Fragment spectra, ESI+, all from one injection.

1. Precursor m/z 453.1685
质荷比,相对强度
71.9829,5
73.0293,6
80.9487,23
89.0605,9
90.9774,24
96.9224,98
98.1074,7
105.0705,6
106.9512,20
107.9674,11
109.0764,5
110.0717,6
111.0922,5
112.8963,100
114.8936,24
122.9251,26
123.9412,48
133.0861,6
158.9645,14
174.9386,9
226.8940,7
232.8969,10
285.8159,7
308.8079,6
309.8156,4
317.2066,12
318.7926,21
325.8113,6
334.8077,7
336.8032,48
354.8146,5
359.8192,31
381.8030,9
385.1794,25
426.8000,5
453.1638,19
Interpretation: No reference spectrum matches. No formula scored well. Small ions: 111.0922 C6H11N2+, 110.0717 C5H8N3+, 105.0705 C8H9+, 89.0605 C4H9O2+, 73.0293 C3H5O2+. tR 745 s.

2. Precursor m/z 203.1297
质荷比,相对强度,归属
81.0455,11,C4H5N2+
83.0612,12,C4H7N2+
95.0611,19,C5H7N2+
97.0767,11,C5H9N2+
107.0610,11,C6H7N2+ (loss of C5H8N2)
109.0766,12,C6H9N2+ (loss of C5H6N2)
110.0719,13,C5H8N3+ (loss of C6H7N)
111.9689,17,
112.9671,9,
119.0609,10,C7H7N2+ (loss of C4H8N2)
120.0562,24,C6H6N3+ (loss of C5H9N)
121.0765,18,C7H9N2+ (loss of C4H6N2)
122.0718,28,C6H8N3+ (loss of C5H7N)
124.0874,13,C6H10N3+ (loss of C5H5N)
129.9794,16,
134.0717,29,C7H8N3+ (loss of C4H7N)
135.0667,19,C6H7N4+ (loss of C5H8)
136.0873,31,C7H10N3+ (loss of C4H5N)
137.0826,12,C6H9N4+ (loss of C5H6)
146.0717,13,C8H8N3+ (loss of C3H7N)
148.0871,17,C8H10N3+ (loss of C3H5N)
149.0825,11,C7H9N4+ (loss of C4H6)
160.0872,23,C9H10N3+ (loss of C2H5N)
161.0826,100,C8H9N4+ (loss of C3H6)
162.0778,21,
162.0900,40,C8H10N4+•
162.1031,33,C9H12N3+ (loss of C2H3N)
163.0982,53,C8H11N4+ (loss of C3H4)
164.1059,20,C8H12N4+•
175.0983,41,C9H11N4+ (loss of C2H4)
177.1137,18,
179.0931,10,
185.0823,12,
186.1026,10,C11H12N3+ (loss of NH3)
187.0985,32,C10H11N4+ (loss of CH4)
203.1296,82,precursor
Interpretation: Ion formula probably C11H15N4+. The call may need more than this one scan. (p = 0.75). tR 753 s.

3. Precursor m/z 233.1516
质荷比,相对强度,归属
56.0504,11,C3H6N+
95.0611,13,C5H7N2+
96.9224,100,
97.0767,19,C5H9N2+
98.0719,12,C4H8N3+
98.9197,12,
109.0766,28,C6H9N2+
110.0719,29,C5H8N3+
111.0922,19,C6H11N2+
112.0876,23,C5H10N3+
122.0718,18,C6H8N3+
123.0921,16,C7H11N2+
124.0874,25,C6H10N3+
129.1026,17,
134.0716,13,C7H8N3+ (loss of C4H9N3)
136.0872,25,C7H10N3+ (loss of C4H7N3)
137.0826,11,C6H9N4+ (loss of C5H8N2)
138.1028,15,C7H12N3+ (loss of C4H5N3)
148.0870,19,C8H10N3+ (loss of C3H7N3)
149.0821,21,C7H9N4+ (loss of C4H8N2)
150.1028,32,C8H12N3+ (loss of C3H5N3)
151.0980,32,C7H11N4+ (loss of C4H6N2)
162.1027,11,C9H12N3+ (loss of C2H5N3)
163.0980,16,C8H11N4+ (loss of C3H6N2)
173.0820,11,
174.1031,18,C10H12N3+ (loss of CH5N3)
175.0981,28,C9H11N4+ (loss of C2H6N2)
176.1186,13,C10H14N3+ (loss of CH3N3)
189.1140,20,C10H13N4+ (loss of CH4N2)
190.1097,23,C9H12N5+ (loss of C2H5N)
191.1295,32,C10H15N4+ (loss of CH2N2)
192.1248,18,C9H14N5+ (loss of C2H3N)
215.1301,15,
216.1252,23,C11H14N5+ (loss of NH3)
217.1457,10,
233.1530,62,precursor
Interpretation: Ion formula probably C11H17N6+. The call may need more than this one scan. (p = 0.78). tR 752 s.

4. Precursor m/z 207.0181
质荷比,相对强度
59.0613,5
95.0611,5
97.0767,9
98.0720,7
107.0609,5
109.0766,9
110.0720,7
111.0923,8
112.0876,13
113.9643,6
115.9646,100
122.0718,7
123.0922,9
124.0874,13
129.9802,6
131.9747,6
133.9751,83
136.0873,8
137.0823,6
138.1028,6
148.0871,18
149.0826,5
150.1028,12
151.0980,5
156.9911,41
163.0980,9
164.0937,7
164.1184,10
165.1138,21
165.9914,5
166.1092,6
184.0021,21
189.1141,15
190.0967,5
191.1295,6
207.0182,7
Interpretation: Likely inorganic or metal-containing ion. This scan alone may not settle the call. (p = 0.78). tR 753 s.

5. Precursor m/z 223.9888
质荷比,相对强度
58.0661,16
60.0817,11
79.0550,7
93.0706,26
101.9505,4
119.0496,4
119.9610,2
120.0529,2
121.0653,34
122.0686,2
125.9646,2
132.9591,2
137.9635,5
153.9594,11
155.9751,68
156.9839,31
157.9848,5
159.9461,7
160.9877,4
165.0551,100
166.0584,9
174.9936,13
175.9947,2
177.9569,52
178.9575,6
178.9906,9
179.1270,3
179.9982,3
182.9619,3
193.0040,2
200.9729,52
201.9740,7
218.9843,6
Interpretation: Likely inorganic or metal-containing ion. This scan alone may not settle the call. (p = 0.78). tR 757 s.

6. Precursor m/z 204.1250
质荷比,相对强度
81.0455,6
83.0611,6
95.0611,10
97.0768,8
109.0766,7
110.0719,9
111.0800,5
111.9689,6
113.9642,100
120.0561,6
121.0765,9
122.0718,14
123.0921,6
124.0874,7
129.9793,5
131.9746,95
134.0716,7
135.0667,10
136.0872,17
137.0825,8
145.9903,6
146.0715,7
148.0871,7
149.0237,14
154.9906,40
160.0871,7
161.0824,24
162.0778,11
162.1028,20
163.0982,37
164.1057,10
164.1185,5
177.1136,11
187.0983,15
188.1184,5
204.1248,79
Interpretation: Ion formula probably C10H14N5+. The call may need more than this one scan. tR 747 s.

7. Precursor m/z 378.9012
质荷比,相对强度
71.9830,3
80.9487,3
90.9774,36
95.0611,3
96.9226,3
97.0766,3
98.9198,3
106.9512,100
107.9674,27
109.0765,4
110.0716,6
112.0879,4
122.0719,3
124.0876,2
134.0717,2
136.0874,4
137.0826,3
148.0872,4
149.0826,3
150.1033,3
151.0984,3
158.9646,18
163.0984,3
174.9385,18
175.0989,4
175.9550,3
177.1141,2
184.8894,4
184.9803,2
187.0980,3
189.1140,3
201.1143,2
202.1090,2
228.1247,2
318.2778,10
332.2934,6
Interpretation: Probably not a sample metabolite as such: salt cluster ion, C5H5O10Na5K+. (p = 0.71). tR 746 s.

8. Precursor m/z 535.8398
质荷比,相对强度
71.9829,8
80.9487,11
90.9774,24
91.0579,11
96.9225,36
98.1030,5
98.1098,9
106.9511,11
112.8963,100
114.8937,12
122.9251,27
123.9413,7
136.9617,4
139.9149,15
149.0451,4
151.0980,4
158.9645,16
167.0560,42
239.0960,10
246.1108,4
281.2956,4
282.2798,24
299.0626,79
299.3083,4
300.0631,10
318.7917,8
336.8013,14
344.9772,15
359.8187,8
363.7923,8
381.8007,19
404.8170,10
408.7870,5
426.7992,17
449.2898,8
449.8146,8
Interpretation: Likely inorganic or metal-containing ion. (p = 0.80). tR 750 s.

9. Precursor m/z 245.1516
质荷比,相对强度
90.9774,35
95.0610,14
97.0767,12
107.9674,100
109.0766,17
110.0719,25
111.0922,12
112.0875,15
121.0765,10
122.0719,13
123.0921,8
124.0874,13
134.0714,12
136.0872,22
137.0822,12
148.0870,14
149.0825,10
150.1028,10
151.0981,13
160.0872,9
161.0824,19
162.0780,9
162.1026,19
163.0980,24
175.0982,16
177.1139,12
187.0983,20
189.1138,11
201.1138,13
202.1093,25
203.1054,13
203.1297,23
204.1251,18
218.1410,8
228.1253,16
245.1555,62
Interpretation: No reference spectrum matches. No formula scored well. Neutral losses: NH3 to 228.1253, C3H6 to 203.1054. Small ions: 162.0780 C7H8N5+, 160.0872 C9H10N3+, 150.1028 C8H12N3+, 148.0870 C8H10N3+, 136.0872 C7H10N3+, 134.0714 C7H8N3+, 124.0874 C6H10N3+, 123.0921 C7H11N2+, 122.0719 C6H8N3+, 112.0875 C5H10N3+, 111.0922 C6H11N2+, 110.0719 C5H8N3+, 109.0766 C6H9N2+, 97.0767 C5H9N2+, 95.0610 C5H7N2+. Commonly read as 110.0719 (histidine immonium), though other structures fit. tR 745 s.

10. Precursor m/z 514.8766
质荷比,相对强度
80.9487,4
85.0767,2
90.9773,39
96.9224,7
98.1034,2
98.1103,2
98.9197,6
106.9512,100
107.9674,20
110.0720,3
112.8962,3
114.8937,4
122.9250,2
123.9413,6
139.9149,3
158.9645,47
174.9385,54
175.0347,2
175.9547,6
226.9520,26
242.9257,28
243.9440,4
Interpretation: Likely inorganic or metal-containing ion. (p = 0.80). tR 747 s.

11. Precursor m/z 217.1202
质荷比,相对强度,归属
60.0566,38,
80.9486,11,
85.0516,23,
95.0611,8,C5H7N2+
97.0768,8,C5H9N2+
107.0609,5,C6H7N2+
109.0765,11,C6H9N2+
110.0719,23,C5H8N3+
111.0800,9,
122.0718,7,C6H8N3+ (loss of C4H5N3)
123.0670,6,C5H7N4+ (loss of C5H6N2)
133.0764,30,C8H9N2+ (loss of C2H4N4)
134.0715,21,C7H8N3+ (loss of C3H5N3)
135.0667,10,C6H7N4+ (loss of C4H6N2)
136.0872,18,C7H10N3+ (loss of C3H3N3)
148.0871,14,C8H10N3+ (loss of C2H3N3)
149.0825,16,C7H9N4+ (loss of C3H4N2)
150.1028,8,C8H12N3+ (loss of C2HN3)
151.9407,6,
158.0717,49,C9H8N3+ (loss of CH5N3)
160.0869,8,C9H10N3+ (loss of CH3N3)
163.0979,6,C8H11N4+ (loss of C2H2N2)
173.0824,8,C9H9N4+ (loss of CH4N2)
174.1027,8,
175.0983,98,C9H11N4+ (loss of CH2N2)
176.0935,21,C8H10N5+ (loss of C2H3N)
176.1054,12,
176.1190,6,
177.1009,13,C8H11N5+•
177.1138,12,
189.1137,12,
190.1089,8,C9H12N5+ (loss of HCN)
199.0983,8,
200.0938,9,C10H10N5+ (loss of NH3)
201.1148,9,
217.1206,100,precursor
Interpretation: Ion C10H13N6+, likely [M+H]+ of C10H12N6; structure open. (p = 0.89). tR 755 s.

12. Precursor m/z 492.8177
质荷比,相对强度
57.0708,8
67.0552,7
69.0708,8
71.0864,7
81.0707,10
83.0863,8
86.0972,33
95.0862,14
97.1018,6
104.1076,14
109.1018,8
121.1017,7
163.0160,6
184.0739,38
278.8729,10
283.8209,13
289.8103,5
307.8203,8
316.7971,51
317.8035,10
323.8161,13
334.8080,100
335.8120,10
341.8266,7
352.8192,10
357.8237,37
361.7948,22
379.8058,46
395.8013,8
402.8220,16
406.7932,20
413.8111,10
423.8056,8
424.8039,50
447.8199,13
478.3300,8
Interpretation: Likely inorganic or metal-containing ion. (p = 0.80). tR 757 s.

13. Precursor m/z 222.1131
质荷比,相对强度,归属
58.0661,35,C3H8N+
85.0768,6,
91.0546,5,C7H7+
97.0768,8,
98.0720,5,
109.0766,7,
110.0719,9,
111.0922,13,
112.0875,22,
114.1032,6,
119.0497,55,C8H7O+
122.0718,5,
123.0922,6,
124.0874,9,
135.0445,6,C8H7O2+ (loss of C4H9NO)
136.0872,10,
137.0825,6,
137.1074,5,
138.1028,15,
139.0981,5,
150.1029,6,
151.0978,8,
153.1135,5,
156.9700,5,
162.1028,6,
163.0393,17,C9H7O3+ (loss of C3H9N)
163.0978,9,
164.0821,5,
164.1187,11,
177.1140,11,
178.1230,67,C11H16NO+ (loss of CO2)
179.1285,16,
180.1248,7,
204.1259,6,
205.1455,7,
222.1132,100,precursor
Interpretation: Ion C12H16NO3+, likely [M+H]+ of C12H15NO3; structure open. (p = 0.80). tR 754 s.

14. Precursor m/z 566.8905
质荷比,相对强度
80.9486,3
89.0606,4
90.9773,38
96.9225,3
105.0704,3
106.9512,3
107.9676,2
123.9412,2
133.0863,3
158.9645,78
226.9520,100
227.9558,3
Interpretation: Likely inorganic or metal-containing ion. (p = 0.80). tR 745 s.

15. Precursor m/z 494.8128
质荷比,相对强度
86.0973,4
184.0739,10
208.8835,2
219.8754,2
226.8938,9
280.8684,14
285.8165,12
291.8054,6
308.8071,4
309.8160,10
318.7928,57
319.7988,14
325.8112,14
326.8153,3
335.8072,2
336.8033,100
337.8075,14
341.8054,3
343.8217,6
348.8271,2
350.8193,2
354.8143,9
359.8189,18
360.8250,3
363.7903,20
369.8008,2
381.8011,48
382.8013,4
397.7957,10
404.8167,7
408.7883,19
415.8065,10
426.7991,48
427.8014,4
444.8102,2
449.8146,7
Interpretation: Likely inorganic or metal-containing ion. (p = 0.80). tR 756 s.

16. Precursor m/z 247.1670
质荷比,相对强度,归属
83.0612,4,
85.0768,4,
95.0611,5,C5H7N2+
97.0767,6,C5H9N2+
98.0719,4,
109.0766,8,C6H9N2+
110.0719,8,C5H8N3+
111.0923,8,C6H11N2+
112.0877,8,C5H10N3+
118.0868,5,
122.0718,5,C6H8N3+
123.0922,6,C7H11N2+
124.0874,100,C6H10N3+
125.0909,5,
136.0872,9,C7H10N3+
137.0823,6,C6H9N4+
138.1029,7,C7H12N3+
148.0873,8,C8H10N3+ (loss of C4H9N3)
149.0823,4,
150.1028,7,C8H12N3+ (loss of C4H7N3)
151.0980,6,C7H11N4+ (loss of C5H8N2)
162.1027,6,C9H12N3+ (loss of C3H7N3)
163.0980,9,C8H11N4+ (loss of C4H8N2)
164.1185,6,C9H14N3+ (loss of C3H5N3)
165.1138,8,C8H13N4+ (loss of C4H6N2)
177.1139,5,
187.0962,4,
188.1184,4,
189.1140,11,C10H13N4+ (loss of C2H6N2)
203.1296,4,C11H15N4+ (loss of CH4N2)
204.1252,8,C10H14N5+ (loss of C2H5N)
205.1449,5,C11H17N4+ (loss of CH2N2)
206.1411,5,C10H16N5+ (loss of C2H3N)
225.0441,4,
230.1408,6,C12H16N5+ (loss of NH3)
247.1660,18,precursor
Interpretation: Ion formula probably C12H19N6+. (p = 0.80). tR 755 s.

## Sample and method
Organism or sample type: Mus musculus
MS platform: Q Exactive Plus
Sample: material: cells; strain: Neuro-2a; treatment: acetamiprid
Study: Integrated non-targeted lipidomics and metabolomics analyses for fluctuations of neonicotinoids imidacloprid and acetamiprid on Neuro-2a cells
Keywords: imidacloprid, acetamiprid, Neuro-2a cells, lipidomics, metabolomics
